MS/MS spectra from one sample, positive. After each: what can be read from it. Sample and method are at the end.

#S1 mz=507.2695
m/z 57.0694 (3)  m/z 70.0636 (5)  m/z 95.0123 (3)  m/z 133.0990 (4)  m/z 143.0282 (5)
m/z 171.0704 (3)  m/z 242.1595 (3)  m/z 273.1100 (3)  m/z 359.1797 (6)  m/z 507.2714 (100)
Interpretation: Fragments with one fitting formula: 70.0636 C4H8N+, 57.0694 C4H9+. Often a marker: 70.0636 (proline immonium); isomers are possible. Retention 159 s.

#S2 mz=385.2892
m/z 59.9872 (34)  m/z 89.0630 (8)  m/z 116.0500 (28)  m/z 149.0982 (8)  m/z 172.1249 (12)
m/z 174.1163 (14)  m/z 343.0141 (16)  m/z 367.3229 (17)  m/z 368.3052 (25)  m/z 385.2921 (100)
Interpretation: Composition C20H42NaO5+; not identified further. Another ion of the same compound would help confirm this. Retention 159 s.

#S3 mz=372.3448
m/z 71.0858 (6)(C5H11+)  m/z 83.0831 (10)  m/z 87.0437 (67)(C4H7O2+)  m/z 203.1053 (2)  m/z 286.3048 (9)
m/z 312.3285 (67)  m/z 313.0121 (2)  m/z 313.3359 (26)  m/z 354.3383 (6)(C22H44NO2+ (H2O lost))  m/z 372.3466 (100)(precursor)
Interpretation: Likely formula C22H45NO3 ([M+H]+, ion C22H46NO3+). Retention 162 s.
Candidates for C22H45NO3 [M+H]+, with the chance of each: CCCCCCCCCCCCCCCCN(CCO)CCOC(C)=O (in silico): 0.17; none of these: 0.83

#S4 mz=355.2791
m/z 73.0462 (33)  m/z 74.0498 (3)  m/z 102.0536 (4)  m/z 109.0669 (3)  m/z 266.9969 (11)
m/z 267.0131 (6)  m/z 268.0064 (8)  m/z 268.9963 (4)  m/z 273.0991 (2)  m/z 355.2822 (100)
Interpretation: Reads as siloxane background ion. A better scan would help confirm this. Retention 164 s.

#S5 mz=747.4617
m/z 413.2642 (1)  m/z 475.3010 (1)  m/z 729.4490 (1)(C40H66NaO10+ (H2O lost))  m/z 744.0110 (1)  m/z 747.4678 (100)(precursor)
Interpretation: Tentatively Nigericin, COC1CC(CC2CCC(C)C(C(C)C(=O)O)O2)OC2(OC(C)(C3CCC(C)(C4OC(C5OC(O)(CO)C(C)CC5C)CC4C)O3)CC2C)C1C or a related isomer (C40H68O11, [M+Na]+). Retention 165 s.
Candidates for C40H68O11 [M+Na]+, with the chance of each: Nigericin, COC1CC(CC2CCC(C)C(C(C)C(=O)O)O2)OC2(OC(C)(C3CCC(C)(C4OC(C5OC(O)(CO)C(C)CC5C)CC4C)O3)CC2C)C1C: 0.41; Abierixin, COC1CC(CC(O)CCC(C)C=C(C)C(=O)O)OC2(OC(C)(C3CCC(C)(C4OC(C5OC(O)(CO)C(C)CC5C)CC4C)O3)CC2C)C1C: 0.14; COC(=O)C(C)C=C(C)CCC(O)CC1CC(O)C(C)C2(O1)OC(C)(C1CCC(C)(C3OC(C4OC(O)(CO)C(C)CC4C)CC3C)O1)CC2C (in silico): 0.03; CC(=CC(C)C(=O)O)CCCC(O)CC1CC(O)C(C)C2(O1)OC(C)(C1CCC(C)(C3OC(C4OC(O)(CO)C(C)CC4C)CC3C)O1)CC2C (in silico): 0.03; none of these: 0.39

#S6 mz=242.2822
m/z 57.0701 (10)(C4H9+ (C12H27N lost))  m/z 58.0726 (4)  m/z 71.0861 (5)(C5H11+ (C11H25N lost))  m/z 85.1011 (7)(C6H13+ (C10H23N lost))  m/z 86.1059 (4)
m/z 138.0557 (2)  m/z 153.0166 (2)  m/z 188.0702 (2)  m/z 227.2199 (2)  m/z 242.2835 (100)(precursor)
Interpretation: Composition C16H36N+; not identified further. A better scan would help confirm this. Retention 169 s.

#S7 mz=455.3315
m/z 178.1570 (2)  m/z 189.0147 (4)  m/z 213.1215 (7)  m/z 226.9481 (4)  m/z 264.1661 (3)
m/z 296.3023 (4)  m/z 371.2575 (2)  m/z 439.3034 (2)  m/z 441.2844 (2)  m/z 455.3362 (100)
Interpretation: Best ion formula, uncertain: C24H48NaO6+. A better scan would help confirm this. Retention 171 s.

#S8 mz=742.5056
m/z 89.0601 (23)  m/z 123.0407 (36)  m/z 401.2665 (26)(C25H37O4+)  m/z 411.2705 (33)(C23H39O6+)  m/z 640.4267 (28)
m/z 657.4329 (22)(C39H61O8+ (CH11NO3 lost))  m/z 675.4445 (54)(C39H63O9+ (CH9NO2 lost))  m/z 676.4409 (25)(C38H62NO9+ (C2H10O2 lost))  m/z 693.4547 (46)(C39H65O10+ (CH7NO lost))  m/z 742.5078 (100)(precursor)
Interpretation: Best ion formula, uncertain: C40H72NO11+. A better scan would help confirm this. Retention 175 s.

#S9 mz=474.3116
m/z 250.0600 (7)(C12H13NO3P+)  m/z 284.2885 (5)  m/z 306.1188 (7)  m/z 320.8561 (5)  m/z 362.1881 (100)(C20H29NO3P+ (C8H16 lost))
m/z 363.1907 (25)  m/z 364.1824 (10)  m/z 418.2474 (61)(C24H37NO3P+ (C4H8 lost))  m/z 419.2025 (3)  m/z 419.2518 (23)
Interpretation: Likely formula C28H44NO3P ([M+H]+, ion C28H45NO3P+). A better scan would help confirm this. Retention 177 s.
Candidates for C28H44NO3P [M+H]+, with the chance of each: CC(C)(C)c1ccc(OP(N)(=O)Oc2ccc(C(C)(C)C)cc2C(C)(C)C)c(C(C)(C)C)c1 (in silico): 0.13; none of these: 0.87

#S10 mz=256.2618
m/z 55.0186 (8)(C3H3O+)  m/z 57.0693 (59)(C4H9+ (C12H25NO lost))  m/z 60.0422 (10)  m/z 74.0585 (28)(C3H8NO+ (C13H26 lost))  m/z 83.0838 (14)(C6H11+ (C10H23NO lost))
m/z 88.0758 (25)(C4H10NO+ (C12H24 lost))  m/z 102.0914 (13)(C5H12NO+ (C11H22 lost))  m/z 103.0935 (9)  m/z 116.1108 (11)  m/z 256.2627 (100)(precursor)
Interpretation: Tentatively Palmitamide, CCCCCCCCCCCCCCCC(N)=O or a related isomer (C16H33NO, [M+H]+). Retention 178 s.
Candidates for C16H33NO [M+H]+, with the chance of each: amylamine-C11:0, CCCCCCCCCCC(=O)NCCCCC: 0.13; Palmitamide, CCCCCCCCCCCCCCCC(N)=O: 0.11; none of these: 0.76

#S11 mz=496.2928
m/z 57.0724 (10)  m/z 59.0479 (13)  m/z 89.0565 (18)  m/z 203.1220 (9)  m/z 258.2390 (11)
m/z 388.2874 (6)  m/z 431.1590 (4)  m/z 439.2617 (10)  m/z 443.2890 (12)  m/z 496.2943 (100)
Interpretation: Best ion formula, uncertain: C28H44NNaO3P+. Another ion of the same compound would help confirm this. Retention 179 s.

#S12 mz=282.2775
m/z 71.0849 (11)(C5H11+)  m/z 81.0703 (13)(C6H9+)  m/z 83.0845 (13)(C6H11+ (C12H25NO lost))  m/z 95.0851 (11)(C7H11+ (C11H25NO lost))  m/z 97.1002 (19)(C7H13+ (C11H23NO lost))
m/z 114.0905 (9)(C6H12NO+ (C12H24 lost))  m/z 128.1053 (20)(C7H14NO+ (C11H22 lost))  m/z 247.2427 (12)(C18H31+ (H2O + NH3 lost))  m/z 265.2488 (17)  m/z 282.2790 (100)(precursor)
Interpretation: Tentatively the lipid FA 18:1 amide (C18H35NO, [M+H]+). Retention 179 s.

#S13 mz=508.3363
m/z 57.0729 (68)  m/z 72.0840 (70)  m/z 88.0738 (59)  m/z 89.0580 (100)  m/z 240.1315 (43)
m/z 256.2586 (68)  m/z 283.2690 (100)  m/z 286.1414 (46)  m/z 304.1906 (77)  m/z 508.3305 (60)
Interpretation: Fragments with one fitting formula: 89.0580 C4H9O2+, 88.0738 C4H10NO+. Often a marker: 89.0580 (polyethylene glycol unit); isomers are possible. Retention 180 s.

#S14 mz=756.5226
m/z 82.0723 (14)  m/z 125.0967 (36)(C8H13O+)  m/z 143.1074 (19)(C8H15O2+)  m/z 153.0900 (24)(C9H13O2+)  m/z 167.1075 (27)(C10H15O2+)
m/z 185.1168 (100)(C10H17O3+)  m/z 186.1215 (14)  m/z 265.1803 (27)(C16H25O3+)  m/z 421.2746 (14)(C21H41O8+)  m/z 671.4462 (18)(C40H63O8+ (CH11NO3 lost))
Interpretation: Best ion formula, uncertain: C41H74NO11+. Retention 186 s.
Candidates for C41H70O11 [M+NH4]+, with the chance of each: COC1CC(CC2CCC(C)C(C(C)C(=O)O)O2)OC2(OC(C)(C3CCC(C)(C4OC(C5OC(CO)(OC)C(C)CC5C)CC4C)O3)CC2C)C1C: 0.14; COCC1(O)OC(C2CC(C)C(C3(C)CCC(C4(C)CC(C)C5(OC(CC6CCC(C)C(C(C)C(=O)O)O6)CC(OC)C5C)O4)O3)O2)C(C)CC1C: 0.07; COC1CC(CCC2CCC(C)C(C(C)C(=O)O)O2)OC2(OC(C)(C3CCC(C)(C4OC(C5OC(O)(CO)C(C)CC5C)CC4C)O3)CC2C)C1C: 0.06; 29-O-Methylabierixin, COC1CC(CC(O)CCC(C)C=C(C)C(=O)O)OC2(OC(C)(C3CCC(C)(C4OC(C5OC(CO)(OC)C(C)CC5C)CC4C)O3)CC2C)C1C: 0.05; none of these: 0.68

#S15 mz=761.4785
m/z 145.0988 (3)  m/z 356.1930 (2)  m/z 489.3562 (2)  m/z 498.2693 (2)  m/z 647.6506 (1)
m/z 717.4920 (2)(C40H70NaO9+ (CO2 lost))  m/z 745.4649 (3)  m/z 761.4814 (100)(precursor)
Interpretation: Tentatively COCC1(O)OC(C2CC(C)C(C3(C)CCC(C4(C)CC(C)C5(OC(CC6CCC(C)C(C(C)C(=O)O)O6)CC(OC)C5C)O4)O3)O2)C(C)CC1C or a related isomer (C41H70O11, [M+Na]+). Another ion of the same compound would help confirm this. Retention 186 s.

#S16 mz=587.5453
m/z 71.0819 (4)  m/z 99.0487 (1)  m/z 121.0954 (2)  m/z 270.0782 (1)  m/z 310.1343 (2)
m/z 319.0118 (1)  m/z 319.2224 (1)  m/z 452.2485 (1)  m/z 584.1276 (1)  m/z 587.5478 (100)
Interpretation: Composition C36H72N2NaO2+; not identified further. Another ion of the same compound would help confirm this. Retention 188 s.

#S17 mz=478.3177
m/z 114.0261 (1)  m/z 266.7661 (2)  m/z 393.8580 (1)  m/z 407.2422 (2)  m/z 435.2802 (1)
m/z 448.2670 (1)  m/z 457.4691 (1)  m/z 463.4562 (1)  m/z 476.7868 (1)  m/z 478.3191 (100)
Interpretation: Composition C33H40N3+; not identified further. A better scan would help confirm this. Retention 189 s.

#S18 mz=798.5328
m/z 125.1009 (11)  m/z 185.1140 (17)  m/z 255.1614 (8)  m/z 671.4607 (12)  m/z 672.4458 (10)
m/z 713.4651 (11)(C42H65O9+ (CH11NO3 lost))  m/z 714.4539 (10)(C41H64NO9+ (C2H12O3 lost))  m/z 731.4740 (26)(C42H67O10+ (CH9NO2 lost))  m/z 732.4786 (16)  m/z 798.5369 (100)(precursor)
Interpretation: Composition C43H76NO12+; not identified further. A better scan would help confirm this. Retention 194 s.

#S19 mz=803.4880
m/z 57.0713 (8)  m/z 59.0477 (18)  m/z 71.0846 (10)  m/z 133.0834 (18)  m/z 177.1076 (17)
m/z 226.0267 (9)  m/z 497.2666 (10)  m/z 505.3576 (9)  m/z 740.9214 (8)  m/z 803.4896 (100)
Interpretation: Fragments with one fitting formula: 71.0846 C5H11+, 59.0477 C3H7O+, 57.0713 C4H9+. Retention 195 s.

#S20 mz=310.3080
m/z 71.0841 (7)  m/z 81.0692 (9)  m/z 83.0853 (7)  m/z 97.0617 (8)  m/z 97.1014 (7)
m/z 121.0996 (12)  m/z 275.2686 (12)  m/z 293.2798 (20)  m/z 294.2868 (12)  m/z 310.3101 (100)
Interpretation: Best ion formula, uncertain: C20H40NO+. Retention 197 s.

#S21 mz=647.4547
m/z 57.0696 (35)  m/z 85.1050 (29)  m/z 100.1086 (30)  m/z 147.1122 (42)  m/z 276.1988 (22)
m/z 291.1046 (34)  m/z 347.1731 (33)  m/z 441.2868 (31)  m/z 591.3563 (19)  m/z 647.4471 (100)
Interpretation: Fragments with one fitting formula: 57.0696 C4H9+. Retention 198 s.

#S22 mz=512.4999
m/z 57.0689 (26)(C4H9+)  m/z 71.0868 (15)(C5H11+)  m/z 88.0759 (30)(C4H10NO+)  m/z 95.0853 (16)(C7H11+)  m/z 228.2324 (11)(C14H30NO+)
m/z 256.2624 (53)(C16H34NO+)  m/z 257.2632 (14)  m/z 274.2675 (17)  m/z 283.2619 (100)(C18H35O2+)  m/z 284.2692 (17)
Interpretation: Best ion formula, uncertain: C32H66NO3+. A better scan would help confirm this. Retention 200 s.

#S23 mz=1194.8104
m/z 158.1230 (10)  m/z 653.4976 (21)  m/z 730.2893 (14)(C40H44NO12+)  m/z 786.3827 (12)(C45H56NO11+)  m/z 787.4934 (10)
m/z 841.5281 (14)(C52H73O9+)  m/z 897.4753 (19)(C53H69O12+)  m/z 898.4816 (14)  m/z 1047.3047 (8)  m/z 1194.8187 (100)(precursor)
Interpretation: Best ion formula, uncertain: C73H112NO12+. Another ion of the same compound would help confirm this. Retention 207 s.

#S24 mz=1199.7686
m/z 57.0339 (6)(C3H5O+)  m/z 60.0828 (4)  m/z 117.0927 (6)  m/z 219.1680 (4)  m/z 221.0804 (11)(C12H13O4+)
m/z 295.1008 (3)  m/z 355.0699 (5)  m/z 503.0945 (3)  m/z 562.3884 (4)  m/z 1199.7692 (100)(precursor)
Interpretation: Likely Antioxidant 1010, CC(C)(C)c1cc(CCC(=O)OCC(COC(=O)CCc2cc(C(C)(C)C)c(O)c(C(C)(C)C)c2)(COC(=O)CCc2cc(C(C)(C)C)c(O)c(C(C)(C)C)c2)COC(=O)CCc2cc(C(C)(C)C)c(O)c(C(C)(C)C)c2)cc(C(C)(C)C)c1O (C73H108O12, [M+Na]+). Likely class: Carboxylic acids and derivatives. A better scan would help confirm this. Retention 210 s.
Candidates for C73H108O12 [M+Na]+, with the chance of each: Antioxidant 1010, CC(C)(C)c1cc(CCC(=O)OCC(COC(=O)CCc2cc(C(C)(C)C)c(O)c(C(C)(C)C)c2)(COC(=O)CCc2cc(C(C)(C)C)c(O)c(C(C)(C)C)c2)COC(=O)CCc2cc(C(C)(C)C)c(O)c(C(C)(C)C)c2)cc(C(C)(C)C)c1O: 0.86; none of these: 0.14

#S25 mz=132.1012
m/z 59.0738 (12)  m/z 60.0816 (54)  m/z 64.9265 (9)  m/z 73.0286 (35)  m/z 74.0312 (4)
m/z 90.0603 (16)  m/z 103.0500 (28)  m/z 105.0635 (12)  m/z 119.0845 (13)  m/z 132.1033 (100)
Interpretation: Mass differences fit C3H9N to 73.0286. Fragments with one fitting formula: 73.0286 C3H5O2+, 60.0816 C3H10N+. Retention 212 s.

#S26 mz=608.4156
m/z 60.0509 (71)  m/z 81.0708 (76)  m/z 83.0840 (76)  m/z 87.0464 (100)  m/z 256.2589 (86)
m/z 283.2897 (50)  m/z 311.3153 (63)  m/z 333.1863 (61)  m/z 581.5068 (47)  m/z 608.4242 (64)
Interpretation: Best ion formula, uncertain: C36H60NNaO3P+. Another ion of the same compound would help confirm this. Retention 215 s.

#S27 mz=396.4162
m/z 267.0069 (3)  m/z 284.2845 (3)  m/z 296.3293 (11)(C20H42N+ (C6H12O lost))  m/z 296.3434 (10)  m/z 327.2032 (2)
m/z 394.6926 (1)  m/z 396.4150 (100)(precursor)
Interpretation: Likely formula C26H53NO ([M+H]+, ion C26H54NO+). A better scan would help confirm this. Retention 217 s.
Candidates for C26H53NO [M+H]+, with the chance of each: N,N-dibutyloctadecanamide, CCCCCCCCCCCCCCCCCC(=O)N(CCCC)CCCC: 0.28; N,N-bis(2-methylpropyl)octadecanamide, CCCCCCCCCCCCCCCCCC(=O)N(CC(C)C)CC(C)C: 0.06; none of these: 0.66

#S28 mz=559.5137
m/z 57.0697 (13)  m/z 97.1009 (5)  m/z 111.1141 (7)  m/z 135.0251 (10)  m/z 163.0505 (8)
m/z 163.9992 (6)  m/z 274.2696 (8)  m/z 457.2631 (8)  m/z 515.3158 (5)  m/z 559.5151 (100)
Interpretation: Composition C34H68N2NaO2+; not identified further. Another ion of the same compound would help confirm this. Retention 219 s.

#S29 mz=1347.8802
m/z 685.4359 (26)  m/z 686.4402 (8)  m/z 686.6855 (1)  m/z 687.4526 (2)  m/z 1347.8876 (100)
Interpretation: Composition C84H126NaO8P2+; not identified further. Another ion of the same compound would help confirm this. Retention 226 s.

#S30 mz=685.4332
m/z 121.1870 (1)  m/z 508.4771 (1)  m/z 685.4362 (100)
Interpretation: Composition C42H63NaO4P+; not identified further. Another ion of the same compound would help confirm this. Retention 228 s.

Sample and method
Species: Antarctic bacteria
Mass spectrometer: Agilent QTOF
Study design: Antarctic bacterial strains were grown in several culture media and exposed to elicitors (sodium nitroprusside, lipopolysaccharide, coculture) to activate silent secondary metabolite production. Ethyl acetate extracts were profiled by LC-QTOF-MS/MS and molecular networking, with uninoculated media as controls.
This injection: medium: ISP4; treatment: sodium nitroprusside (SNP)
Study: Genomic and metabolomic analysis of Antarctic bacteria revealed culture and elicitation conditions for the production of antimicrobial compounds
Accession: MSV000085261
